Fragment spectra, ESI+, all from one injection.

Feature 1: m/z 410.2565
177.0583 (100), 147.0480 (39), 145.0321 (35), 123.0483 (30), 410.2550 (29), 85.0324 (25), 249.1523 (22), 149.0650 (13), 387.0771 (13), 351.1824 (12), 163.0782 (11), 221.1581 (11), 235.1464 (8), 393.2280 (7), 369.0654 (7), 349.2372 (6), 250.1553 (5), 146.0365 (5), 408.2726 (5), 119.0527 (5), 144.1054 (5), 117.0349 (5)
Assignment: Losses from the precursor: C3H9N to 351.1824. Assigned ions: 393.2280 C22H33O6+, 351.1824 C19H27O6+, 349.2372 C21H33O4+, 249.1523 C15H21O3+, 117.0349 C8H5O+. Ion formula probably C22H36NO6+. Some main peaks are unassigned, so the spectrum may be mixed. Observed at 4.3 min.

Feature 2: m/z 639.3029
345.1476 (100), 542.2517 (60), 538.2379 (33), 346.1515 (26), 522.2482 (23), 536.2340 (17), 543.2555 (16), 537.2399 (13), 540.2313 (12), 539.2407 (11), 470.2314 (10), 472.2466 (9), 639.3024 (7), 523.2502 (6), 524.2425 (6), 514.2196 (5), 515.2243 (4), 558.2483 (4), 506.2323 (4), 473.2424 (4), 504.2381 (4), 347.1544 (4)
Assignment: Ion formula probably C33H43N4O9+. This scan alone may not settle the call. Observed at 4.4 min.

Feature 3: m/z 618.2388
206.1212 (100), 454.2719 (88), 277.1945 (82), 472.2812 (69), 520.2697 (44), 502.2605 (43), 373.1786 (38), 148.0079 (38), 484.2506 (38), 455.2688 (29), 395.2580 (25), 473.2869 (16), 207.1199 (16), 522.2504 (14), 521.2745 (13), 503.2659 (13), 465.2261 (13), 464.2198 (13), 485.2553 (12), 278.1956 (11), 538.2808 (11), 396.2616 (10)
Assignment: Likely formula C26H45NO10S2 ([M+Na]+, ion C26H45NNaO10S2+). This scan alone may not settle the call. Observed at 4.4 min.

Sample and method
Organism: Mus musculus
MS platform: impact
Infection phase: post
Treatment: uninfected control
Method: LC-MS C18 positive ESI, maXis Impact
Health: healthy
Material: feces
Time: day 7 post-infection
Extract: 50% methanol
Latitude and longitude as deposited: 32.84 N, 117.26 W
Tags: Chagas, fecal, Trypanosoma cruzi
Accession: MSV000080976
